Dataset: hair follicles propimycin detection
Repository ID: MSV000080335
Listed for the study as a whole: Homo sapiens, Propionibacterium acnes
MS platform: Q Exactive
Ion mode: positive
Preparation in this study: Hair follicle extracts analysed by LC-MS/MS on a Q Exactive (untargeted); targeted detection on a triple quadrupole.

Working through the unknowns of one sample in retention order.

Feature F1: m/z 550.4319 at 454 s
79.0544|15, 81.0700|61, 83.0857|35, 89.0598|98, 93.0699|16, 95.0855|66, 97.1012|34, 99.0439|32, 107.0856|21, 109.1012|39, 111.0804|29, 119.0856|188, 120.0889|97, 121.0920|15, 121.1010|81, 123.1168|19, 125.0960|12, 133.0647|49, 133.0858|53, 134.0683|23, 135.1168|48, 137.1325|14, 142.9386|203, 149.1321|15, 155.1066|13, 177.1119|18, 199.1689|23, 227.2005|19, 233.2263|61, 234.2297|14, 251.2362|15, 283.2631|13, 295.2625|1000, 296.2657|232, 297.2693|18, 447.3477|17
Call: By mass alone: 119.0856 C9H11+, 95.0855 C7H11+, 89.0598 C4H9O2+, 81.0700 C6H9+.

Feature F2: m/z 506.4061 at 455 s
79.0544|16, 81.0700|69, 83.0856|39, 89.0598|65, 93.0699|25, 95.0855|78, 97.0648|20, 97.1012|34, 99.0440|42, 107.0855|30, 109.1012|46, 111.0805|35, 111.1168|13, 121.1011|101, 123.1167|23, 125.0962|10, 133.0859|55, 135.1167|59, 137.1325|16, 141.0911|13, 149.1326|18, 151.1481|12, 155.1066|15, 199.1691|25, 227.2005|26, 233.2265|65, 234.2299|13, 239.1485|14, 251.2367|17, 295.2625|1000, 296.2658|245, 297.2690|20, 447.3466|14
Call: By mass alone: 133.0859 C6H13O3+, 95.0855 C7H11+, 89.0598 C4H9O2+, 81.0700 C6H9+.

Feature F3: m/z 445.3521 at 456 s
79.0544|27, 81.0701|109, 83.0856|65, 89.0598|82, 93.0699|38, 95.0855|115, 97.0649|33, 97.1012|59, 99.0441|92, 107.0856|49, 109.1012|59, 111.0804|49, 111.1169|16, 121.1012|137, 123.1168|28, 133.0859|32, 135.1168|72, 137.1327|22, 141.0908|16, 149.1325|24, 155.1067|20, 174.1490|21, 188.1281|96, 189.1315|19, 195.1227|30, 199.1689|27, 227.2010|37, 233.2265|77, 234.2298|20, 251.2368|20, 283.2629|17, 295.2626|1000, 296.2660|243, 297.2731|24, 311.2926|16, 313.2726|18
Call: Candidate ion formulas, none certain: C25H49O6+, score 0.53. The first would be C25H48O6 as [M+H]+. If C25H49O6+: peaks explained: 295.2626 C19H35O2+, 233.2265 C17H29+, 111.0804 C7H11O+, 109.1012 C8H13+, 107.0856 C8H11+, 99.0441 C5H7O2+, 97.1012 C7H13+, 95.0855 C7H11+, 83.0856 C6H11+, 81.0701 C6H9+.

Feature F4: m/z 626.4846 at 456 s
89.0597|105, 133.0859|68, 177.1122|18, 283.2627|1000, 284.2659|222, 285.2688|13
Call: Likely CCCCCCCCCCCCCCCC(=O)OCCOCCOCCOCCOCCOCCOCCOCCO or a close isomer (C32H64O10, [M+NH4]+). Class: Fatty Acyls. Estimated probability 0.79.
Chance of each structure for C32H64O10 [M+NH4]+: CCCCCCCCCCCCCCCC(=O)OCCOCCOCCOCCOCCOCCOCCOCCO: 79%; other: 21%
Fragment ions: 89.0597: C4H9O2+; 133.0859: C6H13O3+; 283.2627: C18H35O2+

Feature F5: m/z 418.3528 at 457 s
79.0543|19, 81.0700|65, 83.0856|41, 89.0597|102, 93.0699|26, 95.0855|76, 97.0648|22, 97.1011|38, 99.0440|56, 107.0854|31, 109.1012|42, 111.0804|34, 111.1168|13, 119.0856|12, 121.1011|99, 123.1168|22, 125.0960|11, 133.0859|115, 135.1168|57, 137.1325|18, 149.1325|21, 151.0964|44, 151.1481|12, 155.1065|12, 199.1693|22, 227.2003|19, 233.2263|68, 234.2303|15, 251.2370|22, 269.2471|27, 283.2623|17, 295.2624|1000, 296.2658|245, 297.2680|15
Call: Best ion formula, uncertain: C23H48NO5+. This ion alone may not settle the call. Much of the strong signal is not assigned to this ion.

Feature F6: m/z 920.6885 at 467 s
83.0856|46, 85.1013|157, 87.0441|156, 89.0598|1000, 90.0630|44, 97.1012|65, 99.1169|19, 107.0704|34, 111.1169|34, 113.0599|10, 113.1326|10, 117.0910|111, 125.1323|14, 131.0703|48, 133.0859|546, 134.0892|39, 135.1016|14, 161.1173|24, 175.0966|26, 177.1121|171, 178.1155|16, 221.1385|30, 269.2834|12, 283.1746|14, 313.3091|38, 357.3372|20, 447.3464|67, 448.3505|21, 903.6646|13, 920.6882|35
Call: [M+NH4]+ of C46H94O16; a weak lead is CCCCCCCCCCCCCCCCOCCOCCOCCOCCOCCOCCOCCOCCOCCOCCOCCOCCOCCOCCOCCO or something close to it. Class: Organooxygen compounds. Estimated probability 0.51.
Chance of each structure for C46H94O16 [M+NH4]+: CCCCCCCCCCCCCCCCOCCOCCOCCOCCOCCOCCOCCOCCOCCOCCOCCOCCOCCOCCOCCO: 37%; other: 63%
Fragment ions: 83.0856: C6H11+; 85.1013: C6H13+; 87.0441: C4H7O2+; 89.0598: C4H9O2+; 97.1012: C7H13+; 117.0910: C6H13O2+; 131.0703: C6H11O3+; 133.0859: C6H13O3+; 177.1121: C8H17O4+; 447.3464: C28H47O4+; 920.6882: precursor

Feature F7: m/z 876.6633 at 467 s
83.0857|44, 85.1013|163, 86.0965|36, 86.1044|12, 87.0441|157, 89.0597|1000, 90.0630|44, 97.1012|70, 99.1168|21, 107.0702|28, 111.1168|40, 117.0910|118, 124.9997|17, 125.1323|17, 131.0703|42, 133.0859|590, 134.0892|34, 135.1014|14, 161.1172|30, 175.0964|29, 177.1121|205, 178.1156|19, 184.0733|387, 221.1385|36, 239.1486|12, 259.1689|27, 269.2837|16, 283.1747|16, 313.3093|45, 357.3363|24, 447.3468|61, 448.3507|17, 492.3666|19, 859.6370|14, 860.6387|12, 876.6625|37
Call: By mass alone: 133.0859 C6H13O3+, 117.0910 C6H13O2+, 97.1012 C7H13+, 89.0597 C4H9O2+, 87.0441 C4H7O2+, 85.1013 C6H13+.

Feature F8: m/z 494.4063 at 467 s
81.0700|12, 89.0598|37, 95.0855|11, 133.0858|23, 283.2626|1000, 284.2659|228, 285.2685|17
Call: The ion is C26H56NO7+. Much of the strong signal is not assigned to this ion.

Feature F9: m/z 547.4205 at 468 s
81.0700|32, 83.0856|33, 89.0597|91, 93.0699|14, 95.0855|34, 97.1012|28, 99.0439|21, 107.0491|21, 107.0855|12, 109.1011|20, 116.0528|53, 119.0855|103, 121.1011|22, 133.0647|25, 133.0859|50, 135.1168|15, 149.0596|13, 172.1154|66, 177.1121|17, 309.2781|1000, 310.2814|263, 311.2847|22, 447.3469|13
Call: [M+H]+ of C30H58O8; a weak lead is CCCCCCCCC=CCCCCCCCC(=O)OCCOCCOCCOCCOCCOCCO or something close to it. Class: Fatty Acyls. Estimated probability 0.52.
Chance of each structure for C30H58O8 [M+H]+: CCCCCCCCC=CCCCCCCCC(=O)OCCOCCOCCOCCOCCOCCO: 52%; other: 48%
Fragment ions: 119.0855: C9H11+; 309.2781: C20H37O2+

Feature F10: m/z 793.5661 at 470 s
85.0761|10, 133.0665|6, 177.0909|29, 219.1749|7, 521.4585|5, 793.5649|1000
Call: [M+Na]+ of C40H82O13; a weak lead is CCCCCCCCCCCCCCCCOCCOCCOCCOCCOCCOCCOCCOCCOCCOCCOCCOCCO or something close to it. Class: Organooxygen compounds. This ion alone may not settle the call. Estimated probability 0.51.
Fragment ions: 177.0909: C11H13O2+; 219.1749: C15H23O+; 793.5649: precursor

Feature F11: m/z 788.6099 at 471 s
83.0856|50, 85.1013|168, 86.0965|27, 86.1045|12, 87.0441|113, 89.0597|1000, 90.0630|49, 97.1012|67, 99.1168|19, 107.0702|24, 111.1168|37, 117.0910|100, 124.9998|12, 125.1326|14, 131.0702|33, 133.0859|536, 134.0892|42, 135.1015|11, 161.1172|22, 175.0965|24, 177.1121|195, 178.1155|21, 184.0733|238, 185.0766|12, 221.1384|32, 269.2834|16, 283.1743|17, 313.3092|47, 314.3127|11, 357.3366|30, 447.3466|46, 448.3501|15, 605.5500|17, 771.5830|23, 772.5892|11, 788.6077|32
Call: [M+NH4]+ of C40H82O13; a weak lead is CCCCCCCCCCCCCCCCOCCOCCOCCOCCOCCOCCOCCOCCOCCOCCOCCOCCO or something close to it. Estimated probability 0.52.
Chance of each structure for C40H82O13 [M+NH4]+: CCCCCCCCCCCCCCCCOCCOCCOCCOCCOCCOCCOCCOCCOCCOCCOCCOCCO: 38%; CCCCCCCCC(CCCCCC)COCCOCCOCCOCCOCCOCCOCCOCCOCCOCCOCCOCCO: 5%; CCCCCCCCCCCCC(CC)COCCOCCOCCOCCOCCOCCOCCOCCOCCOCCOCCOCCO: 4%; other: 53%
Fragment ions: 83.0856: C6H11+; 85.1013: C6H13+; 87.0441: C4H7O2+; 89.0597: C4H9O2+; 97.1012: C7H13+; 117.0910: C6H13O2+; 133.0859: C6H13O3+; 177.1121: C8H17O4+; 184.0733: C9H12O4+•; 313.3092: C20H41O2+; 788.6077: precursor

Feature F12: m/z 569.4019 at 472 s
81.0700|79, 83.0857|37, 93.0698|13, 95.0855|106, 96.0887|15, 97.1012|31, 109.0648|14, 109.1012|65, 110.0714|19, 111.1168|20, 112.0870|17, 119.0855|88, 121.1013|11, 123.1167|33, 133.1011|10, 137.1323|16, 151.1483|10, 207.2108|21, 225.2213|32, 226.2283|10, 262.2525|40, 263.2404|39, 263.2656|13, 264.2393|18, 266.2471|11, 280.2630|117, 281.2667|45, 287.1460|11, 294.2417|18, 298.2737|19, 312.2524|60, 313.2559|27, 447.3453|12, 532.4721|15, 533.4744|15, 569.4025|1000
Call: C30H58NaO8+; most likely C30H58O8 as [M+Na]+. No structure assigned. Class: Fatty Acyls. This ion alone may not settle the call. Estimated probability 0.91.
Fragment ions: 81.0700: C6H9+; 83.0857: C6H11+; 93.0698: C7H9+; 95.0855: C7H11+; 97.1012: C7H13+; 109.0648: C7H9O+; 109.1012: C8H13+; 111.1168: C8H15+; 119.0855: C9H11+; 133.1011: C10H13+; 137.1323: C10H17+; 151.1483: C11H19+; 207.2108: C15H27+; 225.2213: C15H29O+; 287.1460: C12H24NaO6+; 569.4025: precursor

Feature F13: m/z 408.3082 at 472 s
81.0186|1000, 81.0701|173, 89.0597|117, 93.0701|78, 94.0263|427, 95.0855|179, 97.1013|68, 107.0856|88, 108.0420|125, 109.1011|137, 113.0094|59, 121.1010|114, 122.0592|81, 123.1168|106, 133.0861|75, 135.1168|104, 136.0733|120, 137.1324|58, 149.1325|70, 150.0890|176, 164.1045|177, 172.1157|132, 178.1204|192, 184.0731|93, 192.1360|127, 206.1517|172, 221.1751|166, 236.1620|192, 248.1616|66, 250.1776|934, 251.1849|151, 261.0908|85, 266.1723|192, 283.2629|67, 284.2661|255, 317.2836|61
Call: Best ion formula, uncertain: C22H43NNaO4+. Estimated probability 0.57.
Fragment ions: 81.0186: CH5O4+; 81.0701: C6H9+; 93.0701: C7H9+; 94.0263: C3H5NNaO+; 95.0855: C7H11+; 97.1013: C7H13+; 107.0856: C8H11+; 108.0420: C4H7NNaO+; 109.1011: C8H13+; 122.0592: C7H8NO+; 136.0733: C6H11NNaO+; 137.1324: C10H17+; 149.1325: C11H17+; 150.0890: C7H13NNaO+; 164.1045: C8H15NNaO+; 178.1204: C9H17NNaO+; 192.1360: C10H19NNaO+; 206.1517: C11H21NNaO+; 221.1751: C11H25O4+; 236.1620: C12H23NNaO2+; 248.1616: C13H23NNaO2+; 250.1776: C13H25NNaO2+; 266.1723: C13H25NNaO3+; 283.2629: C18H35O2+; 317.2836: C22H37O+ loss of H6NNaO3

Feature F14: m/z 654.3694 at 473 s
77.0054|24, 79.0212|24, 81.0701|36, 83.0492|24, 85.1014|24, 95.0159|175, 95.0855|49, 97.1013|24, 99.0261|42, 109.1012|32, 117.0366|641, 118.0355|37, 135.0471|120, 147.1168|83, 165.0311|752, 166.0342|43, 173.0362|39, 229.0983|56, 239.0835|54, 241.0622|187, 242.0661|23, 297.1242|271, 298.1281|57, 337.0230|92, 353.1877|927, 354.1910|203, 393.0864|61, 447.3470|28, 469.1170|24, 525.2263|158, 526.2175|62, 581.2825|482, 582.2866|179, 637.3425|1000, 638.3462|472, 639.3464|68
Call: Losses from the precursor: NH3 to 637.3425. By mass alone: 147.1168 C11H15+.

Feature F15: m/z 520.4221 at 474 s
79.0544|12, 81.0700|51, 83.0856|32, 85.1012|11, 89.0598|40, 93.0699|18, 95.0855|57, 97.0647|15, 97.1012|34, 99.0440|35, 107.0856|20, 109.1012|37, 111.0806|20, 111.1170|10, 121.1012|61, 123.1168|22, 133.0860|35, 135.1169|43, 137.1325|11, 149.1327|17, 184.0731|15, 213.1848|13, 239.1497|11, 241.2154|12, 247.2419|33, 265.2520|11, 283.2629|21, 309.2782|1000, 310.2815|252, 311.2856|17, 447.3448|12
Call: C28H58NO7+; most likely C28H54O7 as [M+NH4]+. No structure assigned. Much of the strong signal is not assigned to this ion.

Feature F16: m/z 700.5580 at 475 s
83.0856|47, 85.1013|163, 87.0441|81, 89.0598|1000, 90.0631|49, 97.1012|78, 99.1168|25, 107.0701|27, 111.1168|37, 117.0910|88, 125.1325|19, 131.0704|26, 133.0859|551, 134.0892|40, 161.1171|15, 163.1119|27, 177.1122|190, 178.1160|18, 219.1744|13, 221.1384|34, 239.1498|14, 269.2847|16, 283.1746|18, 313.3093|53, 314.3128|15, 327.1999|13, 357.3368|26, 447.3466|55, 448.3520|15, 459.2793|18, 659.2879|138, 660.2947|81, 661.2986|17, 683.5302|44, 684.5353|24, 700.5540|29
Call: [M+NH4]+ of C36H74O11; a weak lead is CCCCCCCCCCCCCCCCOCCOCCOCCOCCOCCOCCOCCOCCOCCOCCO or something close to it. Class: Organooxygen compounds. Estimated probability 0.50.
Chance of each structure for C36H74O11 [M+NH4]+: CCCCCCCCCCCCCCCCOCCOCCOCCOCCOCCOCCOCCOCCOCCOCCO: 50%; other: 50%
Fragment ions: 83.0856: C6H11+; 85.1013: C6H13+; 87.0441: C4H7O2+; 89.0598: C4H9O2+; 97.1012: C7H13+; 117.0910: C6H13O2+; 133.0859: C6H13O3+; 177.1122: C8H17O4+; 313.3093: C20H41O2+; 683.5302: C36H75O11+ loss of NH3; 700.5540: precursor
